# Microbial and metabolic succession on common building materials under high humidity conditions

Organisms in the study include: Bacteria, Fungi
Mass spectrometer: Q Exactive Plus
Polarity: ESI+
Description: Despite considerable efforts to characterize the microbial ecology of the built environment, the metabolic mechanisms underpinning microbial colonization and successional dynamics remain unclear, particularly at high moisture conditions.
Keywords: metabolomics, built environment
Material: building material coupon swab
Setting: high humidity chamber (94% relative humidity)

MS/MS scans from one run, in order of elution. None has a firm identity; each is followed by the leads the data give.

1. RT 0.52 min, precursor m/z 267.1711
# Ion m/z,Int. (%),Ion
79.9599,7,
90.8988,6,
98.9843,100,H4O4P+
105.0339,8,
113.9354,7,
139.8884,7,
149.0235,32,
174.8996,10,
177.0909,10,
193.0499,8,
195.1010,19,
226.9262,8,
ID: Ion C12H28O4P+, likely [M+H]+ of C12H27O4P; structure open. Likely class: Organic phosphoric acids and derivatives. (p = 0.82).
Possible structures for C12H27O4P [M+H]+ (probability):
  Tributyl phosphate, CCCCOP(=O)(OCCCC)OCCCC (0.13)
  Triisobutyl phosphate, CC(C)COP(=O)(OCC(C)C)OCC(C)C (0.07)
  none of these (0.80)

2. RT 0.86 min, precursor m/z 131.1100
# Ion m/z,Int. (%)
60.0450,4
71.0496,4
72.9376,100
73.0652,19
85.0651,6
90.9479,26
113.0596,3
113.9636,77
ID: No confident formula. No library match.

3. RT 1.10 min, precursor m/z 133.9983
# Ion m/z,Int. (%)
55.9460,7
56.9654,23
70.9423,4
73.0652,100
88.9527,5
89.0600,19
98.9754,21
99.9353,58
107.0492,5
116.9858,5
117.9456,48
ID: No confident formula. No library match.

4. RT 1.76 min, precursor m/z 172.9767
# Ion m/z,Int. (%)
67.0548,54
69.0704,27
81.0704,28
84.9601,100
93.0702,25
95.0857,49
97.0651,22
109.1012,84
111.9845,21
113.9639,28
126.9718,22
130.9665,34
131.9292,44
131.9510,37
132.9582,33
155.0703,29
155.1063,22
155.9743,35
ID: Likely inorganic or metal-containing ion. (p = 0.80)

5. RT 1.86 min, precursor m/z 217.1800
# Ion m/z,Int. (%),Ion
55.0549,8,C4H7+
57.0705,7,C4H9+
67.0547,4,
69.0705,100,C5H9+
71.0861,4,
73.0652,4,C4H9O+
83.0495,12,C5H7O+
83.0858,7,C6H11+
89.0600,16,
101.0600,9,C5H9O2+
111.0440,37,
111.1169,75,C8H15+
129.0547,4,
129.1273,7,C8H17O+ (C4H8O2 lost)
155.0698,68,
173.0805,78,
176.9836,17,
199.0962,8,
ID: Ion C12H25O3+, likely [M+H]+ of C12H24O3; structure open. (p = 0.78).
Possible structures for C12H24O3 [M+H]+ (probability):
  CC(C)C(=O)OCC(C)(C)C(O)C(C)C (0.27)
  (1-hydroxy-2,2,4-trimethylpentan-3-yl) 2-methylpropanoate, CC(C)C(=O)OC(C(C)C)C(C)(C)CO (0.05)
  3-hydroxy-2,4,4-trimethylpentyl 2-methylpropanoate, CC(C)C(=O)OCC(C)C(O)C(C)(C)C (0.03)
  none of these (0.65)

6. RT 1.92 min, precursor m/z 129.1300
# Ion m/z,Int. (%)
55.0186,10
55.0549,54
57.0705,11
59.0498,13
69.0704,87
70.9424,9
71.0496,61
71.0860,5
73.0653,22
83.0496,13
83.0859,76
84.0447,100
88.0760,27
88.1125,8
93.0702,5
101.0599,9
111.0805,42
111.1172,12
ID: By mass alone: 59.0498 C3H7O+, 57.0705 C4H9+, 55.0549 C4H7+. No confident formula. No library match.

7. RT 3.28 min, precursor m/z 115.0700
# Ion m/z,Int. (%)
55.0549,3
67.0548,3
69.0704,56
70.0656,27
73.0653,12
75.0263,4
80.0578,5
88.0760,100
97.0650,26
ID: No confident formula. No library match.

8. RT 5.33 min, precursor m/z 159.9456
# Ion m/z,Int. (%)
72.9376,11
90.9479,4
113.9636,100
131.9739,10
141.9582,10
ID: Likely inorganic or metal-containing ion. (p = 0.80)
